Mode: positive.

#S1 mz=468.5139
tall [over 50%]: 468.515 [C31H66NO+ precursor]
medium [10 to 50%]: 356.390 [C23H50NO+ loss of C8H16],340.395 [C23H50N+ loss of C8H16O],338.379 [C23H48N+ loss of C8H18O]
short [up to 10%]: 424.493,339.388,324.364,272.295 [C17H38NO+ loss of C14H28]
Interpretation: Ion C31H66NO+, likely [M]+ of C31H66NO; structure open. (p = 0.85). tR 599 s.

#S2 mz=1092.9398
tall [over 50%]: 1074.931 [C66H124NO9+ loss of H2O]
medium [10 to 50%]: 1092.940 [C66H126NO10+ precursor],648.630 [C42H82NO3+],630.620 [C42H80NO2+]
short [up to 10%]: 632.635,264.269
Interpretation: Ion C66H126NO10+, likely [M+H]+ of C66H125NO10; structure open. Class: Sphingolipids. (p = 0.99). tR 601 s.
Structure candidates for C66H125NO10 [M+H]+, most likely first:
  CCCCCCC=CCCCCCCCCCC(=O)OC1C(OCC(NC(=O)C(O)CCCCCCCCCCCCCCCCCCCCCC)C(O)C=CCCCCCCCCCCCCC)OC(CO)C(O)C1O, p=0.15
  something else, p=0.85

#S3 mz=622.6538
tall [over 50%]: 622.652 [C41H84NO2+ precursor]
medium [10 to 50%]: 604.641 [C41H82NO+ loss of H2O],576.643 [C40H82N+ loss of CH2O2]
short [up to 10%]: 620.681,605.633,605.606,604.602,338.379 [C23H48N+],282.310
Interpretation: Ion C41H84NO2+, likely [M+H]+ of C41H83NO2; structure open. (p = 0.89). tR 607 s.

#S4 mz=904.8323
tall [over 50%]: 904.831 [C57H110NO6+ precursor]
medium [10 to 50%]: 102.128
short [up to 10%]: 901.910,886.868,886.836,869.870,631.486,630.627,577.516 [C37H69O4+],576.505,575.502 [C37H67O4+],549.493,88.111,74.108,74.097
Interpretation: Tentative composition C57H110NO6+. This scan alone may not settle the call. (p = 0.70). tR 609 s.

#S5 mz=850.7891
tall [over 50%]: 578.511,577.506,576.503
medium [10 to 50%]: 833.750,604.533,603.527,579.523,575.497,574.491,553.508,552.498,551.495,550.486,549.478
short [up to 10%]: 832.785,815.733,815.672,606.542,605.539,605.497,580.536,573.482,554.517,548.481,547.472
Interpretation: Tentative composition C53H104NO6+. tR 610 s.

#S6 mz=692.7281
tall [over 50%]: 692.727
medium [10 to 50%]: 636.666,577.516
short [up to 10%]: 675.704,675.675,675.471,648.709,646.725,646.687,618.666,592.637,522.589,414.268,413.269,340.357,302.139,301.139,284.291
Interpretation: Reads as inorganic or metal-containing ion. (p = 0.80). tR 613 s.

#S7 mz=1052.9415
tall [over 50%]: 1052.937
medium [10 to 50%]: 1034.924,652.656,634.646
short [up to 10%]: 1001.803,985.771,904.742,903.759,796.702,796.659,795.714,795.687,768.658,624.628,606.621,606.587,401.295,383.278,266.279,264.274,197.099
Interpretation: Tentative composition C64H124NO9+. What was isolated is the M+2 isotope of that ion. (p = 0.59). tR 614 s.

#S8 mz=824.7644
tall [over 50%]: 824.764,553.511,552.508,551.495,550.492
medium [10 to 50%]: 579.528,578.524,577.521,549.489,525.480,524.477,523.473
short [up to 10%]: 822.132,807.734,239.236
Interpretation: Tentative composition C51H100NO6+. What was isolated is the M+2 isotope of that ion. (p = 0.71). tR 618 s.

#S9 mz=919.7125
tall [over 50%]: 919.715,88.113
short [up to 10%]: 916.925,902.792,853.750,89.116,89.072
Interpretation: Tentative composition C57H100KO6+. This ion alone may not settle the call. tR 619 s.

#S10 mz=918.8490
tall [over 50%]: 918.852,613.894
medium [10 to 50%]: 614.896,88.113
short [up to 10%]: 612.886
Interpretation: Tentative composition C58H112NO6+. tR 621 s.

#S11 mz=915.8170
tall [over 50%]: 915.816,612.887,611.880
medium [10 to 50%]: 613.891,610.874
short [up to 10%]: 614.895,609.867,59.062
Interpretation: Tentative composition C57H107N2O6+. This ion alone may not settle the call. Some main peaks are unassigned, so the spectrum may be mixed. tR 627 s.

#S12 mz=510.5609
tall [over 50%]: 510.563 [C34H72NO+ precursor]
medium [10 to 50%]: 300.328,272.295 [C17H38NO+]
short [up to 10%]: 356.390 [C23H50NO+ loss of C11H22],340.394 [C23H50N+ loss of C11H22O],339.387,338.378 [C23H48N+ loss of C11H24O],282.314
Interpretation: Ion C34H72NO+, likely [M]+ of C34H72NO; structure open. (p = 0.76). tR 627 s.
Structure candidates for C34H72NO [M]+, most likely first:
  CCCCCCCCCCCCCCCCC[N+](CCO)(CCCC)CCCCCCCCCCC (in silico), p=0.14
  something else, p=0.86

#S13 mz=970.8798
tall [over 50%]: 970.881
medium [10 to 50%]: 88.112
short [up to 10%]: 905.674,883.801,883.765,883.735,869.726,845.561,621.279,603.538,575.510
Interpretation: Tentative composition C62H116NO6+. Class: Glycerolipids. (p = 0.83). tR 629 s.

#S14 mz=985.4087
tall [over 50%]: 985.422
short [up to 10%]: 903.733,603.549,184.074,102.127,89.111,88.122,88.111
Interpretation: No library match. Formula: undetermined. By mass alone: 102.127 C6H16N+, 88.111 C5H14N+. tR 629 s.

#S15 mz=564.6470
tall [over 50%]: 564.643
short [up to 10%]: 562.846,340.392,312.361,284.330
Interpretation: Tentative composition C39H82N+. tR 643 s.

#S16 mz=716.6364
tall [over 50%]: 369.350 [C27H45+]
medium [10 to 50%]: 699.594,601.500 [C42H65O2+ loss of C7H17N],378.273,339.290 [C24H37N+•]
short [up to 10%]: 699.773,699.553,688.786,688.751,656.633,575.497,565.652,564.640,564.626,367.346,247.249,243.202,203.179,161.129
Interpretation: Composition C49H82NO2+; not identified further. Class: Steroids and steroid derivatives. This scan alone may not settle the call. (p = 0.93). tR 644 s.

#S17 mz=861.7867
tall [over 50%]: 861.797 [C55H105O6+ precursor]
medium [10 to 50%]: 676.628,605.553 [C39H73O4+],604.542 [C39H72O4+•],579.533 [C37H71O4+],577.519 [C37H69O4+],563.542 [C37H71O3+]
short [up to 10%]: 857.777,844.920,844.790 [C55H104O5+•],844.752,760.584,675.639,607.582,603.535 [C39H71O4+],590.593,590.572,590.541,588.536,587.541 [C39H71O3+],578.543,578.520,576.515,575.501 [C37H67O4+],564.547,562.527,562.504,561.529
Interpretation: Ion C55H105O6+, likely [M+H]+ of C55H104O6; structure open. Class: Glycerolipids. (p = 0.89). tR 648 s.

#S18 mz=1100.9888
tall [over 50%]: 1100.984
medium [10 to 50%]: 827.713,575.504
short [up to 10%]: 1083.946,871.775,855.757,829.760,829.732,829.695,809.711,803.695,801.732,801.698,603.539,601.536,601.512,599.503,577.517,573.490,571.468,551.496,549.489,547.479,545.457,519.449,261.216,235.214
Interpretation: Tentative composition C69H130NO8+. tR 658 s.

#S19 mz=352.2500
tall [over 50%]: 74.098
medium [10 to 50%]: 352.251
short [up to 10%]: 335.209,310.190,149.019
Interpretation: Composition C20H34NO4+; not identified further. This scan alone may not settle the call. tR 661 s.

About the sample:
Species: Mus musculus
Time: 16 weeks of age
Treatment: control diet
Strain: C57BL/6
Material: dorsal root ganglia
Dataset: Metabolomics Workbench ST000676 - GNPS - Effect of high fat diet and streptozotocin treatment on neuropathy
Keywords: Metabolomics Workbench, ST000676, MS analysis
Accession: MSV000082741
